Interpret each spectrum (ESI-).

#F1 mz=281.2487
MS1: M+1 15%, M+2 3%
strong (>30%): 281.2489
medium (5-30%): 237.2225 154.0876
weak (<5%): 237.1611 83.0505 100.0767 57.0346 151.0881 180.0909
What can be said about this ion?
C18H33O2-; most likely C18H34O2 as [M-H]-. No structure assigned. It comes off at 0.7 min. Energy setting: 77.

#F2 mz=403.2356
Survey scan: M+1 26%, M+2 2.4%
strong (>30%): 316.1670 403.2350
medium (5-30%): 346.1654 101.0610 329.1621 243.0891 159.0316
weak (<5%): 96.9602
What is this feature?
Best ion formula, uncertain: C20H36NO5S-. What was isolated is the M+1 isotope of that ion. It comes off at 0.7 min. Energy setting: 77.

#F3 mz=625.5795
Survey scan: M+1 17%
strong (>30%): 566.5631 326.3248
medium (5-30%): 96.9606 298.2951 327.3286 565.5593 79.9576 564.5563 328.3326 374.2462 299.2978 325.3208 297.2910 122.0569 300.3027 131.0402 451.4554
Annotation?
Best ion formula, uncertain: C38H75N2O4-. What was isolated is the M+2 isotope of that ion. It comes off at 0.7 min. Energy setting: 77.

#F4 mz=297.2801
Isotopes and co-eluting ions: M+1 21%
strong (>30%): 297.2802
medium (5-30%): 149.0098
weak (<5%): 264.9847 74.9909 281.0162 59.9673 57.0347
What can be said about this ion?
The ion is C19H37O2-. It comes off at 0.7 min. Energy setting: 77.

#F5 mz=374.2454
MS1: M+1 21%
strong (>30%): 291.1875 [C20H23N2- (loss of CH9NO3)] 292.1927 [C17H26NO3- (loss of C4H6N2)] 101.0607 [C5H9O2-] 233.1133 234.1149 290.1856 318.1716
medium (5-30%): 64.0194 [C4H2N-] 360.2225 57.0346 [C3H5O-] 232.1094 [C12H14N3O2-] 96.9602 249.1614 [C14H21N2O2-] 65.0150 [C3HN2-] 94.0657 [C6H8N-] 306.1823 [C16H24N3O3- (loss of C5H8)] 124.0776 [C7H10NO-] 320.1891 [C21H24N2O-•]
Best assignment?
C21H32N3O3-; most likely C21H33N3O3 as [M-H]-. No structure assigned. Likely class: Benzene and substituted derivatives. This ion alone may not settle the call. It comes off at 0.7 min. Energy setting: 77.

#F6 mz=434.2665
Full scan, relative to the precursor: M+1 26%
strong (>30%): 374.2456 [C21H32N3O3- (loss of C2H4O2)]
medium (5-30%): 59.0139 [C2H3O2-]
What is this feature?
C23H36N3O5-; most likely C21H33N3O3 as [M+CH3COO]-. No structure assigned. Likely class: Benzene and substituted derivatives. It comes off at 0.7 min. Energy setting: 77.
Candidates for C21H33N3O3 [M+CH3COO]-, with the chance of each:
- CC(C)(C)C(=O)Nc1cc(NC(=O)C(C)(C)C)cc(NC(=O)C(C)(C)C)c1 49%
- N-[3,5-bis(3-methylbutanoylamino)phenyl]-3-methylbutanamide, CC(C)CC(=O)Nc1cc(NC(=O)CC(C)C)cc(NC(=O)CC(C)C)c1 4%
- something else 47%

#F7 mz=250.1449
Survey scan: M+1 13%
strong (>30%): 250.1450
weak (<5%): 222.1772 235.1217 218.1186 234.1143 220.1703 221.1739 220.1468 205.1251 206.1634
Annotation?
Best ion formula, uncertain: C14H20NO3-. A better scan would help confirm this. It comes off at 0.8 min. Energy setting: 77.

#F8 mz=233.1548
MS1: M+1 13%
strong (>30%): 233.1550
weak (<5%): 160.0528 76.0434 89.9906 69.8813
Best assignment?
Best ion formula, uncertain: C15H21O2-. It comes off at 0.8 min. Energy setting: 77.

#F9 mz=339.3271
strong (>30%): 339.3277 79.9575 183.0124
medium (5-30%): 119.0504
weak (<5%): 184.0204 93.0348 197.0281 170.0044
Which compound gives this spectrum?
Best ion formula, uncertain: C22H43O2-. Possibly formed in the source. The spectrum may be mixed. It comes off at 0.8 min. Energy setting: 77.

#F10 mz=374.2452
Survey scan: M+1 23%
strong (>30%): 374.2456 [C21H32N3O3- precursor]
weak (<5%): 232.1093 [C12H14N3O2-] 290.1874 [C16H24N3O2- (loss of C5H8O)] 289.1797 [C16H23N3O2-•] 316.1673 [C17H22N3O3- (loss of C4H10)]
Identity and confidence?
Tentatively CC(C)(C)C(=O)Nc1cc(NC(=O)C(C)(C)C)cc(NC(=O)C(C)(C)C)c1 (C21H33N3O3, [M-H]-). Likely class: Benzene and substituted derivatives. It comes off at 0.8 min. Energy setting: 77.
Candidates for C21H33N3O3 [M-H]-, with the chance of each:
- CC(C)(C)C(=O)Nc1cc(NC(=O)C(C)(C)C)cc(NC(=O)C(C)(C)C)c1 55%
- something else 45%

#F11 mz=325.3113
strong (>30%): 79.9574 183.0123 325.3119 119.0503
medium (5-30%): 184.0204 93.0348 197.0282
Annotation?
Best ion formula, uncertain: C21H41O2-. The spectrum may be mixed. It comes off at 0.8 min. Energy setting: 77.

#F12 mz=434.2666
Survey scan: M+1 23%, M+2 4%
strong (>30%): 374.2456 [C21H32N3O3- (loss of C2H4O2)]
medium (5-30%): 59.0139 [C2H3O2-]
Identity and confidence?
C23H36N3O5-; most likely C21H33N3O3 as [M+CH3COO]-. No structure assigned. Likely class: Benzene and substituted derivatives. It comes off at 0.8 min. Energy setting: 77.
Candidates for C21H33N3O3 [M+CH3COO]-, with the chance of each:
- CC(C)(C)C(=O)Nc1cc(NC(=O)C(C)(C)C)cc(NC(=O)C(C)(C)C)c1 49%
- N-[3,5-bis(3-methylbutanoylamino)phenyl]-3-methylbutanamide, CC(C)CC(=O)Nc1cc(NC(=O)CC(C)C)cc(NC(=O)CC(C)C)c1 4%
- something else 47%

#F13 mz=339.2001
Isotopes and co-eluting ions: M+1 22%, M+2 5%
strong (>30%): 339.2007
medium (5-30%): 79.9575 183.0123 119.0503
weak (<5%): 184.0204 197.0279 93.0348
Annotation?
Reads as calcium adduct ion (CaC13H35N2O3S-). It comes off at 0.8 min. Energy setting: 77.

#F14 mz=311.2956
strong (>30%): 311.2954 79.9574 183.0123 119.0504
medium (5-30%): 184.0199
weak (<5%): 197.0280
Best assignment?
C20H39O2-; most likely C20H40O2 as [M-H]-. No structure assigned. The spectrum may be mixed. It comes off at 0.8 min. Energy setting: 77.

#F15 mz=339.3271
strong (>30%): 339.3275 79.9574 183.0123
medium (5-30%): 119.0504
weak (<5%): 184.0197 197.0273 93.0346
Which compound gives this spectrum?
Best ion formula, uncertain: C22H43O2-. The spectrum may be mixed. It comes off at 0.9 min. Energy setting: 77.

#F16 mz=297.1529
strong (>30%): 297.1534 [C16H25O3S- precursor]
medium (5-30%): 79.9574 183.0123 [C8H7O3S-] 119.0504 [C8H7O-]
weak (<5%): 253.2538 59.0139 [C2H3O2-] 184.0201 [C8H8O3S-•] 279.2325 101.0609 [C5H9O2-] 225.2216 197.0284 [C9H9O3S-] 198.0360 197.1555 [C12H21O2- (loss of C4H4OS)]
Annotation?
Tentatively 4-decan-3-ylbenzenesulfonic acid, CCCCCCCC(CC)c1ccc(S(=O)(=O)O)cc1 or a related isomer (C16H26O3S, [M-H]-). Likely class: Benzene and substituted derivatives. The spectrum may be mixed. It comes off at 0.9 min. Energy setting: 77.
Candidates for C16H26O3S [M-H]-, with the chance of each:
- 4-decan-3-ylbenzenesulfonic acid, CCCCCCCC(CC)c1ccc(S(=O)(=O)O)cc1 26%
- 4-decan-5-ylbenzenesulfonic acid, CCCCCC(CCCC)c1ccc(S(=O)(=O)O)cc1 13%
- C10-LAS, CCCCCCC(CCC)c1ccc(S(=O)(=O)O)cc1 10%
- 4-decan-2-ylbenzenesulfonic acid, CCCCCCCCC(C)c1ccc(S(=O)(=O)O)cc1 9%
- something else 42%

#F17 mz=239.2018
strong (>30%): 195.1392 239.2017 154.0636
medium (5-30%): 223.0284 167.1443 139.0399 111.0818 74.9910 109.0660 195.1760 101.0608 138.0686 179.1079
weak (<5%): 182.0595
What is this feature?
No annotation. The spectrum may be mixed. It comes off at 0.9 min. Energy setting: 77.

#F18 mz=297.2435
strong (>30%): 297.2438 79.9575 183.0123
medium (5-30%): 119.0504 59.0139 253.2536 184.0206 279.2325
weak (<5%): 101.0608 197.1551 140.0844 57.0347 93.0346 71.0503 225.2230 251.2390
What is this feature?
C18H33O3-; most likely C18H34O3 as [M-H]-. No structure assigned. The spectrum may be mixed. It comes off at 0.9 min. Energy setting: 77.

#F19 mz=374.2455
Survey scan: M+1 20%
strong (>30%): 374.2456 [C21H32N3O3- precursor]
weak (<5%): 290.1877 [C16H24N3O2- (loss of C5H8O)] 232.1094 [C12H14N3O2-] 289.1800 316.1670 [C17H22N3O3- (loss of C4H10)] 64.0193 [C4H2N-] 358.2136 [C20H28N3O3- (loss of CH4)]
Annotation?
Tentatively CC(C)(C)C(=O)Nc1cc(NC(=O)C(C)(C)C)cc(NC(=O)C(C)(C)C)c1 (C21H33N3O3, [M-H]-). Likely class: Benzene and substituted derivatives. It comes off at 0.9 min. Energy setting: 77.
Candidates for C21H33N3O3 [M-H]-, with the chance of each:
- CC(C)(C)C(=O)Nc1cc(NC(=O)C(C)(C)C)cc(NC(=O)C(C)(C)C)c1 64%
- CC(C)(C)C(=O)Nc1ccc(NC(=O)C(C)(C)C)c(NC(=O)C(C)(C)C)c1 3%
- something else 33%

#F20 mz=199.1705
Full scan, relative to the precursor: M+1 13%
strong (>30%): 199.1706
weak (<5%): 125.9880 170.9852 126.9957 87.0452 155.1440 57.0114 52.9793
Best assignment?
The ion is C12H23O2-. It comes off at 0.9 min. Energy setting: 77.

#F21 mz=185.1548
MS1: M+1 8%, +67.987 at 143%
strong (>30%): 185.1549 [C11H21O2- precursor]
medium (5-30%): 141.1288 [C9H17O- (loss of C2H4O)]
weak (<5%): 59.0141 [C2H3O2-] 167.1082
Which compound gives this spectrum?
A weak lead: FA 11:0, C11H22O2, [M-H]-. It comes off at 0.9 min. Energy setting: 77.

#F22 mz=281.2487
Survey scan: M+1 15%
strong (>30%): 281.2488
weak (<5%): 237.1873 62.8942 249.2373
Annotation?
The ion is C18H33O2-. A better scan would help confirm this. It comes off at 0.9 min. Energy setting: 77.

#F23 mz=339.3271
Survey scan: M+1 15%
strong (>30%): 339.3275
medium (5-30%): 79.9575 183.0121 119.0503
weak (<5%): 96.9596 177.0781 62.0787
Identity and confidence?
Best ion formula, uncertain: C22H43O2-. It comes off at 1.0 min. Energy setting: 77.

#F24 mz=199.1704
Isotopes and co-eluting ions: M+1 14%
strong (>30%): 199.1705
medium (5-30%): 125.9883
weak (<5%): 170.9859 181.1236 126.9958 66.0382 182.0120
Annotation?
The ion is C12H23O2-. It comes off at 1.0 min. Energy setting: 77.

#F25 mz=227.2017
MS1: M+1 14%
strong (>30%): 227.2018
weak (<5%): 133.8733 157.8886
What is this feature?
The ion is C14H27O2-. A better scan would help confirm this. It comes off at 1.0 min. Energy setting: 77.

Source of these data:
Organism or sample type: Escherichia coli
Acquired on: Thermo Orbitrap Exploris 240
Sample metadata: time: 2 h; strain: clinical isolate; material: bacterial cell pellet; dose: 4x MIC
Dataset: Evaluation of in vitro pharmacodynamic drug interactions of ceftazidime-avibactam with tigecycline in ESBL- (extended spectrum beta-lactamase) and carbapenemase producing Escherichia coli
